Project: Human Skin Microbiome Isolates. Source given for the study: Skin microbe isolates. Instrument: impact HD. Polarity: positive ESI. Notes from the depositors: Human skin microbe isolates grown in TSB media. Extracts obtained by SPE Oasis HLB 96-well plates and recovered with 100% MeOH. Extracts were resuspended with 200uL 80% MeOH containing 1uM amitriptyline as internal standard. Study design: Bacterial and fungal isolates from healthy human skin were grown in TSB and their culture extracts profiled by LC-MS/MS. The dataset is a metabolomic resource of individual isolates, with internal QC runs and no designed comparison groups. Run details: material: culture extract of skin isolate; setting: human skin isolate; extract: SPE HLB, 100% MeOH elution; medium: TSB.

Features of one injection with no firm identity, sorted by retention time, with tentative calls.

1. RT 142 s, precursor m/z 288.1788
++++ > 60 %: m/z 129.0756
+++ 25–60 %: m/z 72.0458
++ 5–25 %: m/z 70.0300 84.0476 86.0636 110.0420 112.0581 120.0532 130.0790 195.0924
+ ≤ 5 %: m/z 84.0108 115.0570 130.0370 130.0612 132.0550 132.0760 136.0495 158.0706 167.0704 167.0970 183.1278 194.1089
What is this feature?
Reads as magnesium adduct ion (MgC13H28O5+). Estimated probability 0.64.

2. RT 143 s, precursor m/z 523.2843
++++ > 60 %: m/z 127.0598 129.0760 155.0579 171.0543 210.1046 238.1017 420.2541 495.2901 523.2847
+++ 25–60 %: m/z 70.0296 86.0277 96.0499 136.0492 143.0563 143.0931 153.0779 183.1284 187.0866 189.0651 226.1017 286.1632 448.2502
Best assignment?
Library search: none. No confident formula. Precursor loses C2H5NO2 to 448.2502. Small ions: 143.0931 C5H11N4O+.

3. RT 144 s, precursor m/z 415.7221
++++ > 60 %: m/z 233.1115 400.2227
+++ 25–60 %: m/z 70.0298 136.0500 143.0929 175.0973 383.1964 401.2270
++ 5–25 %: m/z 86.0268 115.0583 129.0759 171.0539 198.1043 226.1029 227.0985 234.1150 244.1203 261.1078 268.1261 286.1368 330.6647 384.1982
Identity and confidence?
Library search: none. No confident formula. Small ions: 143.0929 C5H11N4O+.

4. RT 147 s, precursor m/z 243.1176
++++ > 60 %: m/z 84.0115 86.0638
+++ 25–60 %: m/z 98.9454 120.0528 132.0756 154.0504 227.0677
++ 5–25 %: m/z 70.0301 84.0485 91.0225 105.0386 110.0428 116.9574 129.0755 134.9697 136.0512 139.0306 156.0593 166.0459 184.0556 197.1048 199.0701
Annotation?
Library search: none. No confident formula.

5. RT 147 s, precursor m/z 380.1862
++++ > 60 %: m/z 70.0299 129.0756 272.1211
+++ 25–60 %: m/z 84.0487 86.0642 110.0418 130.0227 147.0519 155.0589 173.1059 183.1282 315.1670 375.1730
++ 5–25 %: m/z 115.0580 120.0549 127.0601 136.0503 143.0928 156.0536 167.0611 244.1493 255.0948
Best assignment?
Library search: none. No confident formula. Small ions: 143.0928 C5H11N4O+.

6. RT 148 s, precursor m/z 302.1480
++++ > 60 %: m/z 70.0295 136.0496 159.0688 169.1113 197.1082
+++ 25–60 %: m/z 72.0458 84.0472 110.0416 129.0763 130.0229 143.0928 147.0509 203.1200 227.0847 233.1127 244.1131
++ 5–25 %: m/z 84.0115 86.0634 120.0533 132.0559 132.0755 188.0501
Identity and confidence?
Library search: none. No confident formula. Small ions: 143.0928 C5H11N4O+, 132.0559 C7H6N3+.

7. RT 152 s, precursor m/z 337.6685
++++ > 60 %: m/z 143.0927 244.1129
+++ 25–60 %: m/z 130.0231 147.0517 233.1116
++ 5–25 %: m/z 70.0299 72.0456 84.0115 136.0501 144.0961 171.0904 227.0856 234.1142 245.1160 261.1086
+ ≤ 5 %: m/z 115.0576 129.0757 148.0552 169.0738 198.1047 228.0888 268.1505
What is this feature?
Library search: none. No confident formula. Small ions: 136.0501 C6H6N3O+.

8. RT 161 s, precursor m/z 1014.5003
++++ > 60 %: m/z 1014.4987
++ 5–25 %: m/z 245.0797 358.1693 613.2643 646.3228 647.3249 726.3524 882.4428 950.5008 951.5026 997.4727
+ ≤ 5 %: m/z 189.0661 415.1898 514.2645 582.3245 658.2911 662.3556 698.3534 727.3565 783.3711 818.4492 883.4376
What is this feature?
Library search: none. No confident formula. Precursor loses NH3 to 997.4727.

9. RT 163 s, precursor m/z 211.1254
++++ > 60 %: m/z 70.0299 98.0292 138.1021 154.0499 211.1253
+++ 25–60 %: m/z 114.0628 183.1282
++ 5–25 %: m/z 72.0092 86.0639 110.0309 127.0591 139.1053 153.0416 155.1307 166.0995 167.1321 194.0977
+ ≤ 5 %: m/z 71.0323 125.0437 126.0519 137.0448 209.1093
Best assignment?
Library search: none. No confident formula. Precursor loses NH3 to 194.0977.

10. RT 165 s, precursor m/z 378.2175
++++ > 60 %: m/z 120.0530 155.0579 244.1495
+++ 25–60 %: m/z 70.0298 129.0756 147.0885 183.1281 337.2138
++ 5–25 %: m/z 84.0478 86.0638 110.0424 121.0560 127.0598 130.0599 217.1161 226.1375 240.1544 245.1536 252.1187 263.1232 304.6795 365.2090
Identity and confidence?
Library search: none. No confident formula.

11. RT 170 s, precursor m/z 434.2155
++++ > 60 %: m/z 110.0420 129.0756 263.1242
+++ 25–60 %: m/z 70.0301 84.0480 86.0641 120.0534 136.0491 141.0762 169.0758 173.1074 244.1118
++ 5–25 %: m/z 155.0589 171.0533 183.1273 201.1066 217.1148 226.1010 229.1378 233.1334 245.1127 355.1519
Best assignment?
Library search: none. No confident formula. Small ions: 173.1074 C11H13N2+.

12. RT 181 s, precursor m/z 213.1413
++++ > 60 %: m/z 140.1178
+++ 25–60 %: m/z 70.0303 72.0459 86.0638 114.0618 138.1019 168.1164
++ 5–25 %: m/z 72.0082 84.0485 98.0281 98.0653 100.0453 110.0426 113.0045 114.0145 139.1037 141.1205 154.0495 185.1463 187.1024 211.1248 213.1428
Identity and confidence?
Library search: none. No confident formula. Precursor loses CO to 185.1463.

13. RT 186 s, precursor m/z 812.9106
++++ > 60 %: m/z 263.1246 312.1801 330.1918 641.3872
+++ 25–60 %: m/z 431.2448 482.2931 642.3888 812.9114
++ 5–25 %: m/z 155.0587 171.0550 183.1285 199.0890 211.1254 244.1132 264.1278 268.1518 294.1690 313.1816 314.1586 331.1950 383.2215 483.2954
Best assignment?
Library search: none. No confident formula.

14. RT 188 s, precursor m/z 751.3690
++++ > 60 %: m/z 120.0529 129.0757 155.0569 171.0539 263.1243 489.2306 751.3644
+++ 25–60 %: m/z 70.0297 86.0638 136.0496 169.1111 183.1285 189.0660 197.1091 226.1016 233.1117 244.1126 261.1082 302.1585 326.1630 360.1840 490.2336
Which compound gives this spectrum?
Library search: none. No confident formula.

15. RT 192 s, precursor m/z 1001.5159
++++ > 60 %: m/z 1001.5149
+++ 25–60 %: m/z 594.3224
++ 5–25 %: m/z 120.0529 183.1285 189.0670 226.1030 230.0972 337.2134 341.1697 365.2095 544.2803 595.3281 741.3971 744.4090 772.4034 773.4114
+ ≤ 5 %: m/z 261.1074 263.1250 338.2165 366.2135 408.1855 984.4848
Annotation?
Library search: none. No confident formula.

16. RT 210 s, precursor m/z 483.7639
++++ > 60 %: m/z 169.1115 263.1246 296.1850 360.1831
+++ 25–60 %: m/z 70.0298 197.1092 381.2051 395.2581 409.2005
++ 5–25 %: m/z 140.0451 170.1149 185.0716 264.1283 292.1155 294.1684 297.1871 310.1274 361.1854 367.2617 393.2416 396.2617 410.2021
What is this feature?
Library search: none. No confident formula. Small ions: 140.0451 C5H6N3O2+.

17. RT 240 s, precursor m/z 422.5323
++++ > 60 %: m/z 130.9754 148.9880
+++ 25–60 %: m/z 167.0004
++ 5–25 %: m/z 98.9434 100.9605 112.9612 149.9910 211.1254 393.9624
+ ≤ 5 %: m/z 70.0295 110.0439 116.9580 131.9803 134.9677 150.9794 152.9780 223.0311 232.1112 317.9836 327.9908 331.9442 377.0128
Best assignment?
Likely inorganic or metal-containing ion. Estimated probability 0.80.

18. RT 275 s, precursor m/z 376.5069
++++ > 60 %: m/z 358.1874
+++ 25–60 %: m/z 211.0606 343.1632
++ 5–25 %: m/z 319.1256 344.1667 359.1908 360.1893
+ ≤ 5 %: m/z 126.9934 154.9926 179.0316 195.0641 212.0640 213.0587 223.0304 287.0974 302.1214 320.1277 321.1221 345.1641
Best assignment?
Likely inorganic or metal-containing ion. This scan alone may not settle the call. Estimated probability 0.72.

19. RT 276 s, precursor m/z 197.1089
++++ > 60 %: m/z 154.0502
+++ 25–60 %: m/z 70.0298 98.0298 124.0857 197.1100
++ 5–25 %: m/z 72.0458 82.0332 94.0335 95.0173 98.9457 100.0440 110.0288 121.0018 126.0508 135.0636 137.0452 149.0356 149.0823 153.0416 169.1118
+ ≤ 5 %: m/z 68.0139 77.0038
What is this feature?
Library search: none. No confident formula.

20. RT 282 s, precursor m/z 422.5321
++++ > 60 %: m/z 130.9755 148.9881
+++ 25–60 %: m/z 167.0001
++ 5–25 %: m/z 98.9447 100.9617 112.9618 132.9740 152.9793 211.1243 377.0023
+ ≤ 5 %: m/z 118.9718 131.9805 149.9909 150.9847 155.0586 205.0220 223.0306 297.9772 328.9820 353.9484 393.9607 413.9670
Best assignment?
Likely inorganic or metal-containing ion. Estimated probability 0.80.

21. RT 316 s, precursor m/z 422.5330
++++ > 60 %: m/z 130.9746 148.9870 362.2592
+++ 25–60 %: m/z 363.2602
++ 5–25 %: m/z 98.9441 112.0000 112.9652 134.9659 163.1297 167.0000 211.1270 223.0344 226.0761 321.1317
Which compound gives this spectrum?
Likely inorganic or metal-containing ion. This scan alone may not settle the call. Estimated probability 0.78.

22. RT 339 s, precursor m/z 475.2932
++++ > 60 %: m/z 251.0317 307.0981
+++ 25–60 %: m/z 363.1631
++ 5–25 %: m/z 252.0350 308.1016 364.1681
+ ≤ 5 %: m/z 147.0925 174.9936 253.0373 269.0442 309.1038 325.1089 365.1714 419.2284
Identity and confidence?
Best ion formula, uncertain: C26H35N8O+. Another ion of the same compound would help confirm this. Much of the strong signal is not assigned to this ion.
